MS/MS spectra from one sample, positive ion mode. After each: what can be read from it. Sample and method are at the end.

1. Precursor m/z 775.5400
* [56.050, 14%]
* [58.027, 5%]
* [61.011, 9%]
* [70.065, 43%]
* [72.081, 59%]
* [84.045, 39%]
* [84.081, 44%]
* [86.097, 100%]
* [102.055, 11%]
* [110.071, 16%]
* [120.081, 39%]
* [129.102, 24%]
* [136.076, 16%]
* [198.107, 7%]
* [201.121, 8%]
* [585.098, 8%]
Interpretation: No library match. No confident formula. By mass alone: 136.076 C8H10NO+, 129.102 C6H13N2O+, 120.081 C8H10N+, 110.071 C5H8N3+, 102.055 C4H8NO2+, 86.097 C5H12N+, 84.081 C5H10N+, 84.045 C4H6NO+, 72.081 C4H10N+, 70.065 C4H8N+, 56.050 C3H6N+. Often a marker: 136.076 (tyrosine immonium), 120.081 (phenylalanine immonium), 110.071 (histidine immonium); isomers are possible. It comes off at 5.7 min.

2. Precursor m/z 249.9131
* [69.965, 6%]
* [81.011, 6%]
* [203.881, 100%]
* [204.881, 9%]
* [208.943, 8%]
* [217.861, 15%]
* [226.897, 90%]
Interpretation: Likely inorganic or metal-containing ion. It comes off at 7.4 min.

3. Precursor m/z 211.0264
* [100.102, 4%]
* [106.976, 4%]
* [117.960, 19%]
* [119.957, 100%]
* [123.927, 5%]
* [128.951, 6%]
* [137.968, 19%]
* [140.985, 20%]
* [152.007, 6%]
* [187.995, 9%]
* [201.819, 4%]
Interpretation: Likely inorganic or metal-containing ion. It comes off at 7.8 min.

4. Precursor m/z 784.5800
* [57.070, 6%] C4H9+
* [71.086, 6%] C5H11+
* [86.097, 47%] C5H12N+
* [95.086, 6%] C7H11+
* [146.982, 100%] C2H5NaO4P+
* [184.074, 60%]
* [185.077, 9%]
Interpretation: The ion is C42H84NNaO8P+. Likely class: Glycerophospholipids. It comes off at 8.3 min.

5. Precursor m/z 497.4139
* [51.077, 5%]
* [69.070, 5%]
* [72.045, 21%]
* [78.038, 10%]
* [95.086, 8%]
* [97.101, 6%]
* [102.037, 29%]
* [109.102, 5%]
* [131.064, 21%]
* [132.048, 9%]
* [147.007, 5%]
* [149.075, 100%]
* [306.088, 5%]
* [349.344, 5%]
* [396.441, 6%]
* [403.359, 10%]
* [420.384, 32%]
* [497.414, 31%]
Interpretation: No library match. Formula candidates: C29H57N2O2S+ (score 0.15, explains 79%). By mass alone: 97.101 C7H13+, 95.086 C7H11+, 72.045 C3H6NO+. It comes off at 9.6 min.

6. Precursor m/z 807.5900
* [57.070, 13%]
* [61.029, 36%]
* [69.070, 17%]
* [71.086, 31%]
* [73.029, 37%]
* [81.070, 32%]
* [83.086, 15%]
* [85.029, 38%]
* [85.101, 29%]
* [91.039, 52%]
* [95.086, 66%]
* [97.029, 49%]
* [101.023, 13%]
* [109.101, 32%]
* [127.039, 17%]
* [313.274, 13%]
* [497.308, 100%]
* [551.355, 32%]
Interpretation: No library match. No confident formula. By mass alone: 127.039 C6H7O3+, 109.101 C8H13+, 101.023 C4H5O3+, 97.029 C5H5O2+, 95.086 C7H11+, 91.039 C3H7O3+, 85.101 C6H13+, 85.029 C4H5O2+, 83.086 C6H11+, 81.070 C6H9+, 73.029 C3H5O2+, 71.086 C5H11+, 69.070 C5H9+, 61.029 C2H5O2+, 57.070 C4H9+. It comes off at 11.0 min.

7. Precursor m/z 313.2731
* [57.034, 23%] C3H5O+
* [57.070, 100%] C4H9+
* [67.055, 9%] C5H7+
* [69.071, 7%] C5H9+
* [71.086, 74%] C5H11+
* [81.070, 11%] C6H9+
* [83.086, 26%] C6H11+
* [85.101, 37%] C6H13+
* [95.086, 43%] C7H11+
* [97.101, 8%] C7H13+
* [109.101, 10%] C8H13+
* [118.945, 5%]
* [123.117, 6%] C9H15+ loss of C10H22O3
* [195.915, 5%]
* [313.274, 92%] C19H37O3+ precursor
Interpretation: Likely the lipid MG 16:0 (C19H38O4, [M+H-H2O]+). It comes off at 11.5 min.

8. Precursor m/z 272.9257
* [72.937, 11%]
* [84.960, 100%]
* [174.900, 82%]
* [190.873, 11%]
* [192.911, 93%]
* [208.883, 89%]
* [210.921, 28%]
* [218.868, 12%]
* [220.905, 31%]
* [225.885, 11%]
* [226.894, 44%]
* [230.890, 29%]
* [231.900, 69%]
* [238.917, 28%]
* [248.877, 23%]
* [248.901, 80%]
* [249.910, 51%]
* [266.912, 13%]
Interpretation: Likely inorganic or metal-containing ion. It comes off at 12.2 min.

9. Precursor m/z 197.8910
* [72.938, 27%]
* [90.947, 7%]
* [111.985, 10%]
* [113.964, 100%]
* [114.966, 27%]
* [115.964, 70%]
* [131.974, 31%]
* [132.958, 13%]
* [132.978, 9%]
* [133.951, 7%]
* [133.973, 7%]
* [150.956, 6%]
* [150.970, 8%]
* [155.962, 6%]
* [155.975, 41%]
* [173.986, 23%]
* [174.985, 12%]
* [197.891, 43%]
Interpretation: Likely inorganic or metal-containing ion. It comes off at 12.2 min.

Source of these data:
Source: Mus musculus
Acquired on: Q Exactive
Preparation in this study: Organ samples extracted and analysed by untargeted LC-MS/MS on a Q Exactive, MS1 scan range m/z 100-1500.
Sex: female
Title: ABX 3D Mouse Plates 22-28
Accession: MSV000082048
